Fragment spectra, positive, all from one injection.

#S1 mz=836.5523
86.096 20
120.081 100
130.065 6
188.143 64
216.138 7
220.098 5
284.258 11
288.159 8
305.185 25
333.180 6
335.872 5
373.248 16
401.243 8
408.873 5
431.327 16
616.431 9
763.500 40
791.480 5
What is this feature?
Low-mass fragments fit 130.065 C9H8N+, 120.081 C8H10N+, 86.096 C5H12N+. Elutes at 503 s.

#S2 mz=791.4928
86.096 14 C5H12N+
105.070 4 C8H9+
120.081 100 C8H10N+
132.081 3
188.143 46 C13H18N+
220.097 5 C12H14NO3+
234.147 8
266.247 4 C17H32NO+
284.258 7 C17H34NO2+
288.159 10 C17H22NO3+
305.186 27 C17H25N2O3+
333.183 4
373.247 15 C22H33N2O3+
401.242 10 C23H33N2O4+
431.327 13 C26H43N2O3+
499.384 4
616.435 5
763.494 23
Identity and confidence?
Best ion formula, uncertain: C45H67N4O8+. Confidence 0.58. Elutes at 507 s.

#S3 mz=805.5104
86.097 14 C5H12N+
105.070 13 C8H9+
120.081 100 C8H10N+
132.081 4 C9H10N+
188.143 57 C13H18N+
216.139 5 C14H18NO+
234.113 4 C13H16NO3+
234.149 8 C14H20NO2+
302.176 8 C18H24NO3+
319.202 24 C18H27N2O3+
347.197 4
387.265 8 C23H35N2O3+
415.260 9 C24H35N2O4+
431.327 13 C26H43N2O3+
499.387 4
527.381 5 C27H51N4O6+
630.445 5
777.517 18 C45H69N4O7+
What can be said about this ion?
Best ion formula, uncertain: C46H69N4O8+. Confidence 0.64. Elutes at 511 s.

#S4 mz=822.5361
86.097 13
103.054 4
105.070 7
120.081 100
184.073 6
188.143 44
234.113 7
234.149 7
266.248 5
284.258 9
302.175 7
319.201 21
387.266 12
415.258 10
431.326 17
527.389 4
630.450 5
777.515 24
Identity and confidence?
Mass differences fit CH3NO to 777.515. Low-mass fragments fit 120.081 C8H10N+, 105.070 C8H9+, 86.097 C5H12N+. Elutes at 515 s.

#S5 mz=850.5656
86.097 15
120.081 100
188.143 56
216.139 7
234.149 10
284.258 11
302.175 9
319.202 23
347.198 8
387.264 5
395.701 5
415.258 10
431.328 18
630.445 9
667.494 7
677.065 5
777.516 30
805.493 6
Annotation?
Low-mass fragments fit 120.081 C8H10N+, 86.097 C5H12N+. Elutes at 516 s.

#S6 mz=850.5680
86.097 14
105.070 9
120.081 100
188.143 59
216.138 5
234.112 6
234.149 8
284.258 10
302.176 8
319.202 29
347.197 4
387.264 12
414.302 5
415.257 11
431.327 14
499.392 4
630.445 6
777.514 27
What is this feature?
Low-mass fragments fit 120.081 C8H10N+, 105.070 C8H9+, 86.097 C5H12N+. Elutes at 517 s.

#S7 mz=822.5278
86.097 16 C5H12N+
104.107 19 C5H14NO+
105.070 6 C8H9+
120.081 100 C8H10N+
132.102 6 C6H14NO2+
184.074 9 C10H11NNaO+
188.143 50 C13H18N+
234.150 6 C14H20NO2+
284.259 12 C17H34NO2+
302.173 7 C16H25NNaO3+
319.202 37
347.195 5
387.265 7 C26H36NaO+
415.260 6 C27H36NaO2+
431.327 13 C29H44NaO+
527.386 6
630.447 10
777.516 38
What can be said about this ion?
Best ion formula, uncertain: C50H73NNaO7+. Another ion of the same compound would help confirm this. Confidence 0.52. Elutes at 521 s.

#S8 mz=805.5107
86.097 14 C5H12N+
105.070 9 C8H9+
120.081 100 C8H10N+
188.143 55 C13H18N+
216.138 5 C14H18NO+
234.113 6 C13H16NO3+
234.149 7 C14H20NO2+
284.259 8 C17H34NO2+
302.175 8 C18H24NO3+
319.202 20 C18H27N2O3+
347.197 4 C19H27N2O4+
387.265 9 C23H35N2O3+
414.302 4
415.259 10 C24H35N2O4+
431.328 15 C26H43N2O3+
527.385 5 C32H51N2O4+
630.446 4 C36H60N3O6+
777.514 19 C45H69N4O7+
What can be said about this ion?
Best ion formula, uncertain: C46H69N4O8+. Confidence 0.64. Elutes at 522 s.

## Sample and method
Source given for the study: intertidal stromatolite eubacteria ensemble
Acquired on: Q Exactive
Preparation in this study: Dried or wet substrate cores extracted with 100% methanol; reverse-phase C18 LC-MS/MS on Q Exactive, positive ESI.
Sample metadata: extract: methanol (100%); material: stromatolite substrate core; core depth: bottom; time: day 1; setting: Middle of pool; method: C18 reverse phase, positive ESI, Q Exactive
Study: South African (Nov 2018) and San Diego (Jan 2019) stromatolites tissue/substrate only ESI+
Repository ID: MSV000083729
